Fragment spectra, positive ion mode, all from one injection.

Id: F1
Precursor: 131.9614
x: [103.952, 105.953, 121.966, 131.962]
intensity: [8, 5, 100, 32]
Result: Likely inorganic or metal-containing ion. A better scan would help confirm this. Observed at 595 s.

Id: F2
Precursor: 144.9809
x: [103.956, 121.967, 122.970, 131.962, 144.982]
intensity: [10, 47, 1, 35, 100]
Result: Likely inorganic or metal-containing ion. Observed at 594 s.

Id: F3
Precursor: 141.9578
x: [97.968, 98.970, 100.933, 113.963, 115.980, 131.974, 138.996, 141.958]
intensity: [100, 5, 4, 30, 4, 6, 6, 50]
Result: Likely inorganic or metal-containing ion. Observed at 600 s.

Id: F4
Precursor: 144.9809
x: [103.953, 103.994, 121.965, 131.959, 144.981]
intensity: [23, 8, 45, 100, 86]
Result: Reads as iron adduct ion (FeC3H7NO2+). A better scan would help confirm this. Observed at 562 s.

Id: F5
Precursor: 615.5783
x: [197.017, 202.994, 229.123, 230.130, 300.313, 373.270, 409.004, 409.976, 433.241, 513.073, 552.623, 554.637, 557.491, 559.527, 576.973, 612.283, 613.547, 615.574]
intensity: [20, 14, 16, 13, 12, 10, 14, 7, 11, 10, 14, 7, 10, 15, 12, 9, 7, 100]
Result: Ion formula C38H76N2NaO2+; adduct and structure open. This ion alone may not settle the call. Observed at 564 s.

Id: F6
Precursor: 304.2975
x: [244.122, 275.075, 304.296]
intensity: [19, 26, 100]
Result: Tentative composition C21H38N+. A better scan would help confirm this. Observed at 582 s.

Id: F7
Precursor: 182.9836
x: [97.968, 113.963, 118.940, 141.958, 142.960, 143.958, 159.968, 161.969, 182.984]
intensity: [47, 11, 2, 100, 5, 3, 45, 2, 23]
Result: Likely inorganic or metal-containing ion. Observed at 600 s.

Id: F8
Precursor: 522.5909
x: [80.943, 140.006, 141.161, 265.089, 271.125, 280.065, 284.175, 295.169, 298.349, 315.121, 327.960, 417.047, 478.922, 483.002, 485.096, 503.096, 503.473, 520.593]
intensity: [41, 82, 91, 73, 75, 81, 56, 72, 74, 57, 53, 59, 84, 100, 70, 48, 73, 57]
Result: Tentative composition C36H76N+. A better scan would help confirm this. Observed at 578 s.

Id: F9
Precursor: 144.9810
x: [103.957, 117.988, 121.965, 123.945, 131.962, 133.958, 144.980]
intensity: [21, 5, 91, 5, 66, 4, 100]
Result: Likely inorganic or metal-containing ion. Observed at 565 s.

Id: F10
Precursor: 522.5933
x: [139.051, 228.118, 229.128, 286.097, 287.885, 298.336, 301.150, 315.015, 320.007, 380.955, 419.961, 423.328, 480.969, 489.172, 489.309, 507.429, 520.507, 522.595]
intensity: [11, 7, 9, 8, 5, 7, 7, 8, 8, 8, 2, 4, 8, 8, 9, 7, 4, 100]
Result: Tentative composition C36H76N+. A better scan would help confirm this. Observed at 564 s.

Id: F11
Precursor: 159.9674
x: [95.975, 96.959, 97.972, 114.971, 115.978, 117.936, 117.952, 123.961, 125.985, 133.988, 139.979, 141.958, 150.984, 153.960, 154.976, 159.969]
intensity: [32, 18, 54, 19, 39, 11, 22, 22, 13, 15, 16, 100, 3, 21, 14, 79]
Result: Likely inorganic or metal-containing ion. A better scan would help confirm this. Observed at 599 s.

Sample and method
Organism: Homo sapiens
Mass spectrometer: maXis
Preparation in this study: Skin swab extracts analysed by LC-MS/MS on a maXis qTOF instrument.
Material: skin swab extract
Title: skin swabs
Repository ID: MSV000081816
